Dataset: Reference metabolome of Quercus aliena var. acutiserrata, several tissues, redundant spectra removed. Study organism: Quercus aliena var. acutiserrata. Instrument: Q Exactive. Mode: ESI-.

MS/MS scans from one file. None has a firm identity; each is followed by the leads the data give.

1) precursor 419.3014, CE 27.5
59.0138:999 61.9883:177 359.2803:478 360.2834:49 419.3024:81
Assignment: Losses from the precursor: C2H4O2 to 359.2803. Tentative formulas, best first: C22H43O7- (73% of fragment height). Under C22H43O7-: fragment formulas: 359.2803 C20H39O5-, 59.0138 C2H3O2-.

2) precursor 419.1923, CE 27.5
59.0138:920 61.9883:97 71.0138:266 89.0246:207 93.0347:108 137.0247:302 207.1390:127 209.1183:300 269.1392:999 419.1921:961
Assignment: Likely metal adduct ion.

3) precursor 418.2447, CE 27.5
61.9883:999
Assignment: Best ion formula, uncertain: C20H36NO8-.

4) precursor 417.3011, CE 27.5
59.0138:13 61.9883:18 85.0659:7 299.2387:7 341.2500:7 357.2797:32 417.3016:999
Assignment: Best ion formula, uncertain: C26H41O4-.
Annotated peaks: 417.3016 C26H41O4- precursor; 357.2797 C24H37O2- (loss of C2H4O2); 341.2500 C23H33O2- (loss of C3H8O2); 299.2387 C21H31O- (loss of C5H10O3); 85.0659 C5H9O-; 59.0138 C2H3O2-

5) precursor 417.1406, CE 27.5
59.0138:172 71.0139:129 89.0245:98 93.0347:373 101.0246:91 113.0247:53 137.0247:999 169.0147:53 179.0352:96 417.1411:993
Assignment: Tentatively CC(O)(COC1OC(COC(=O)c2ccc(O)cc2)C(O)C(O)C1O)C(O)CO or a related isomer (C18H26O11, [M-H]-). Likely class: Fatty Acyls.
Structure candidates for C18H26O11 [M-H]-, most likely first: CC(O)(COC1OC(COC(=O)c2ccc(O)cc2)C(O)C(O)C1O)C(O)CO: 0.41; other: 0.59
Annotated peaks: 417.1411 C18H25O11- precursor; 179.0352 C9H7O4-; 169.0147 C7H5O5-; 137.0247 C7H5O3-; 113.0247 C5H5O3-; 101.0246 C4H5O3-; 93.0347 C6H5O-; 89.0245 C3H5O3-; 71.0139 C3H3O2-; 59.0138 C2H3O2-

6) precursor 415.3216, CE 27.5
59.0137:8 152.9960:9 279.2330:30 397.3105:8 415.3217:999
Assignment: Ion C27H43O3-, likely [M-H]- of C27H44O3; structure open.
Structure candidates for C27H44O3 [M-H]-, most likely first: Secalciferol, C=C1CCC(O)CC1=CC=C1CCCC2(C)C1CCC2C(C)CCC(O)C(C)(C)O: 0.37; other: 0.63
Annotated peaks: 415.3217 C27H43O3- precursor; 397.3105 C27H41O2- (loss of H2O); 279.2330 C18H31O2- (loss of C9H12O); 59.0137 C2H3O2-

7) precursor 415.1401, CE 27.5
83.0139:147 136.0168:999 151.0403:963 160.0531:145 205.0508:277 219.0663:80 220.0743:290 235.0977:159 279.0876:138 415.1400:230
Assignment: Ion C22H23O8-, likely [M-H]- of C22H24O8; structure open.
Annotated peaks: 415.1400 C22H23O8- precursor; 279.0876 C14H15O6- (loss of C8H8O2); 235.0977 C13H15O4- (loss of C9H8O4); 220.0743 C12H12O4-•; 219.0663 C12H11O4- (loss of C10H12O4); 205.0508 C11H9O4-; 160.0531 C10H8O2-•; 151.0403 C8H7O3-; 136.0168 C7H4O3-•; 83.0139 C4H3O2-

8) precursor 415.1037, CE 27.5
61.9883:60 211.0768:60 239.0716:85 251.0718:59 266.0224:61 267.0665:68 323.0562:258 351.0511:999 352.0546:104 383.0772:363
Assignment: Best ion formula, uncertain: C21H19O9-.
Structure candidates for C21H20O9 [M-H]-, most likely first: Puerarin, O=c1c(-c2ccc(O)cc2)coc2c(C3OC(CO)C(O)C(O)C3O)c(O)ccc12: 0.10; other: 0.90
Annotated peaks: 383.0772 C20H15O8- (loss of CH4O); 351.0511 C19H11O7- (loss of C2H8O2); 323.0562 C18H11O6- (loss of C3H8O3); 267.0665 C16H11O4- (loss of C5H8O5); 251.0718 C16H11O3- (loss of C5H8O6); 239.0716 C15H11O3- (loss of C6H8O6); 211.0768 C14H11O2-

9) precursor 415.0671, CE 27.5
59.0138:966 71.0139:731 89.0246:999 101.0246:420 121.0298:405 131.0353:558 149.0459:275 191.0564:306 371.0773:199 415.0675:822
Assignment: Best ion formula, uncertain: C20H15O10-.
Annotated peaks: 415.0675 C20H15O10- precursor; 371.0773 C19H15O8- (loss of CO2); 131.0353 C5H7O4-; 121.0298 C7H5O2-; 101.0246 C4H5O3-; 89.0246 C3H5O3-; 71.0139 C3H3O2-; 59.0138 C2H3O2-

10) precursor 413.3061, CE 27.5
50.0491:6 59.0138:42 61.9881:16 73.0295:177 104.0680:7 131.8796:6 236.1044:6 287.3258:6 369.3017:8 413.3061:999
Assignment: [M-H]- of C27H42O3; best candidate, uncertain: diosgenin, CC1CCC2(OC1)OC1CC3C4CC=C5CC(O)CCC5(C)C4CCC3(C)C1C2C.
Structure candidates for C27H42O3 [M-H]-, most likely first: diosgenin, CC1CCC2(OC1)OC1CC3C4CC=C5CC(O)CCC5(C)C4CCC3(C)C1C2C: 0.53; other: 0.47
Annotated peaks: 413.3061 C27H41O3- precursor; 73.0295 C3H5O2-; 59.0138 C2H3O2-

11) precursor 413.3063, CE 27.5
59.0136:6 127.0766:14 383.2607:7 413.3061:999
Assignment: Best ion formula, uncertain: C27H41O3-.
Structure candidates for C27H42O3 [M-H]-, most likely first: CCCCCCC(C)(C)c1cc(OC)c(C2C=C(CO)C3CC2C3(C)C)c(OC)c1: 0.34; other: 0.66
Annotated peaks: 413.3061 C27H41O3- precursor; 383.2607 C25H35O3- (loss of C2H6); 127.0766 C7H11O2-; 59.0136 C2H3O2-

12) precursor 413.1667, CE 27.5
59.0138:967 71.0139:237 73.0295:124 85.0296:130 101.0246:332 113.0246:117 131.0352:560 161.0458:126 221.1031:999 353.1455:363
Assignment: Tentatively CCCOC1OC(CO)C(O)C(O)C1OC1OCC(O)C(O)C1O or a related isomer (C14H26O10, [M+CH3COO]-). Likely class: Organooxygen compounds.
Structure candidates for C14H26O10 [M+CH3COO]-, most likely first: CCCOC1OC(CO)C(O)C(O)C1OC1OCC(O)C(O)C1O: 0.34; CC(C)OC1OC(COC2OCC(O)C(O)C2O)C(O)C(O)C1O: 0.05; CCCOC1OC(COC2OCC(O)C(O)C2O)C(O)C(O)C1O: 0.05; other: 0.56
Annotated peaks: 353.1455 C14H25O10- (loss of C2H4O2); 221.1031 C9H17O6- (loss of C7H12O6); 161.0458 C6H9O5-; 131.0352 C5H7O4-; 113.0246 C5H5O3-; 101.0246 C4H5O3-; 85.0296 C4H5O2-; 73.0295 C3H5O2-; 71.0139 C3H3O2-; 59.0138 C2H3O2-

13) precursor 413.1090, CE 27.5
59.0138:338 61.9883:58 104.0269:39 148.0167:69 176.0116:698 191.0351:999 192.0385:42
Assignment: Likely Scopolin, COc1cc2ccc(=O)oc2cc1OC1OC(CO)C(O)C(O)C1O or a close isomer (C16H18O9, [M+CH3COO]-). Likely class: Coumarins and derivatives.
Structure candidates for C16H18O9 [M+CH3COO]-, most likely first: Scopolin, COc1cc2ccc(=O)oc2cc1OC1OC(CO)C(O)C(O)C1O: 0.36; Magnolioside, COc1cc2oc(=O)ccc2cc1OC1OC(CO)C(O)C(O)C1O: 0.07; other: 0.57
Annotated peaks: 191.0351 C10H7O4-; 59.0138 C2H3O2-

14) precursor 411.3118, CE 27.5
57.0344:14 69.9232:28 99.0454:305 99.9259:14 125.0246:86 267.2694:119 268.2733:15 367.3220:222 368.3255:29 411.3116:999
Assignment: Ion C24H43O5-, likely [M-H]- of C24H44O5; structure open.
Annotated peaks: 411.3116 C24H43O5- precursor; 367.3220 C23H43O3- (loss of CO2); 267.2694 C18H35O- (loss of C6H8O4); 125.0246 C6H5O3-; 99.0454 C5H7O2-; 57.0344 C3H5O-

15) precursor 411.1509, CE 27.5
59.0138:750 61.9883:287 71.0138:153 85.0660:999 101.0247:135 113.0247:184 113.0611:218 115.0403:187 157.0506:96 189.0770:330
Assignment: Best ion formula, uncertain: C16H27O12-.
Annotated peaks: 189.0770 C8H13O5-; 157.0506 C7H9O4-; 115.0403 C5H7O3-; 113.0611 C6H9O2-; 113.0247 C5H5O3-; 101.0247 C4H5O3-; 85.0660 C5H9O-; 71.0138 C3H3O2-; 59.0138 C2H3O2-
